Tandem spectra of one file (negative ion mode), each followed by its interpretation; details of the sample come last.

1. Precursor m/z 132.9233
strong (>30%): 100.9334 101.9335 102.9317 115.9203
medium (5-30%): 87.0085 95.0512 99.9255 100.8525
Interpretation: Likely inorganic or metal-containing ion. Confidence 0.80. Elutes at 338 s. Collision energy 35.

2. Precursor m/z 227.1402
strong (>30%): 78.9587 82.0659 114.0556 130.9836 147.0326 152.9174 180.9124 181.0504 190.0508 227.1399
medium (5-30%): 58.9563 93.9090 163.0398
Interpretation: Best ion formula, uncertain: C11H19N2O3-. This scan alone may not settle the call. Much of the strong signal is not assigned to this ion. Elutes at 336 s. Collision energy 35.

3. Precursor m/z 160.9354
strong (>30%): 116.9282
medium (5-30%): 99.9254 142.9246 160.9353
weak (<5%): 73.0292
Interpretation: Likely inorganic or metal-containing ion. Confidence 0.80. Elutes at 337 s. Collision energy 35.

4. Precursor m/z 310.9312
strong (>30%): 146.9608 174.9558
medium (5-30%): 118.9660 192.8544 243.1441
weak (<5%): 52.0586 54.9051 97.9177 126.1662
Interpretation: Likely inorganic or metal-containing ion. Confidence 0.80. Elutes at 336 s. Collision energy 35.

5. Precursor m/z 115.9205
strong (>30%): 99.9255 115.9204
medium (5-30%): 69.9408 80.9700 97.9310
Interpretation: Likely inorganic or metal-containing ion. Confidence 0.65. Elutes at 337 s. Collision energy 35.

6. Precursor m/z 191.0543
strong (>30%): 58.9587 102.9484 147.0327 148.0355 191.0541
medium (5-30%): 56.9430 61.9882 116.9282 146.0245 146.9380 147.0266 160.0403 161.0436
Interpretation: Best ion formula, uncertain: C10H8NO3-. The selected precursor is its M+1 isotope peak. Elutes at 334 s. Collision energy 35.

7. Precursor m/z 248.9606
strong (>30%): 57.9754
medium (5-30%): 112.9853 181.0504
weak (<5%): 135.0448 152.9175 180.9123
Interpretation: Likely inorganic or metal-containing ion. Confidence 0.80. The spectrum may be mixed. Elutes at 336 s. Collision energy 35.

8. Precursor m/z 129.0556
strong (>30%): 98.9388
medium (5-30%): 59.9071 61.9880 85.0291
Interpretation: Best ion formula, uncertain: C6H9O3-. Much of the strong signal is not assigned to this ion. Elutes at 335 s. Collision energy 35.

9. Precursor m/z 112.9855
strong (>30%): 68.9954 [CF3- (loss of CO2)]
medium (5-30%): 69.0344 84.9903 [CF3O- (loss of CO)]
weak (<5%): 56.0112 112.9853 [precursor]
Interpretation: Likely Trifluoroacetic acid, O=C(O)C(F)(F)F (C2HF3O2, [M-H]-). Likely class: Carboxylic acids and derivatives. Confidence 0.81. Elutes at 337 s. Collision energy 35.
Chance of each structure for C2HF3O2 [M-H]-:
  Trifluoroacetic acid, O=C(O)C(F)(F)F, p=81%
  none of these, p=19%

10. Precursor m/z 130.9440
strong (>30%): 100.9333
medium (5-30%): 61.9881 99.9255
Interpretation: Likely inorganic or metal-containing ion. Confidence 0.80. Elutes at 337 s. Collision energy 35.

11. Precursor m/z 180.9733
strong (>30%): 92.9934 112.9853 [C2F3O2- (loss of CHNaO2)] 135.0447 136.9832 [C2HF3NaO2- (loss of CO2)] 163.0396
medium (5-30%): 72.9928 [C2HO3-] 93.0346 119.0500 134.0368
Interpretation: Tentatively Trifluoroacetic acid, O=C(O)C(F)(F)F (C2HF3O2, [M-H+HCOONa]-). This ion alone may not settle the call. Confidence 0.68. The spectrum may be mixed. Elutes at 337 s. Collision energy 35.

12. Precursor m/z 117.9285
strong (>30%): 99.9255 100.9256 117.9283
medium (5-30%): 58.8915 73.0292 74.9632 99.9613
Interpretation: Likely inorganic or metal-containing ion. Confidence 0.80. Elutes at 338 s. Collision energy 35.

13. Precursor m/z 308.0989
strong (>30%): 87.0084 [C3H3O3-] 116.9282
medium (5-30%): 98.0609 [C5H8NO-] 170.0455 [C7H8NO4-]
weak (<5%): 77.9998 101.9229 117.0247 287.3260
Interpretation: Tentatively Aceneuramic acid, CC(=O)NC(C(O)CC(=O)C(=O)O)C(O)C(O)C(O)CO or a related isomer (C11H19NO9, [M-H]-). Confidence 0.58. Elutes at 336 s. Collision energy 35.
Chance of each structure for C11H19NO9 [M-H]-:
  N-acetylneuraminate, CC(=O)NC1C(O)CC(O)(C(=O)O)OC1C(O)C(O)CO, p=30%
  Aceneuramic acid, CC(=O)NC(C(O)CC(=O)C(=O)O)C(O)C(O)C(O)CO, p=23%
  COC1(C(=O)O)CC(O)C(NC(C)=O)C(C(O)C(O)O)O1, p=5%
  CC(=O)NC1C(O)CC2(OC1C(O)C(O)CO)OC2(O)O, p=4%
  CN(C=O)C1C(O)CC(O)(C(=O)O)OC1C(O)C(O)CO, p=3%
  none of these, p=35%

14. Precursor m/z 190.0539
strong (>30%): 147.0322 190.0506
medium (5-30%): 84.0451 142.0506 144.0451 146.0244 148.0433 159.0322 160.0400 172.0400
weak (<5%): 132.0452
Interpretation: Likely calcium adduct ion: CaC7H10N4-. Confidence 0.51. Elutes at 338 s. Collision energy 35.

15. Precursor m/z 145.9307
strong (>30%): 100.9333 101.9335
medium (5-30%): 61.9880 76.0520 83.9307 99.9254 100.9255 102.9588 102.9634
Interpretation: Likely inorganic or metal-containing ion. Confidence 0.80. Elutes at 336 s. Collision energy 35.

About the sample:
Organism or sample type: Homo sapiens
Acquired on: Thermo Fusion Tribrid Orbitrap
Clinical group: non-IBD control
Material: colon biopsy
Treatment: none (non-IBD control)
Sample metadata: sample source: Biopsy; factor: Control; chromatography: Reversed phase; ACQUITY UPLC CSH C18 (100 x 1 mm, 1.7 um)
Data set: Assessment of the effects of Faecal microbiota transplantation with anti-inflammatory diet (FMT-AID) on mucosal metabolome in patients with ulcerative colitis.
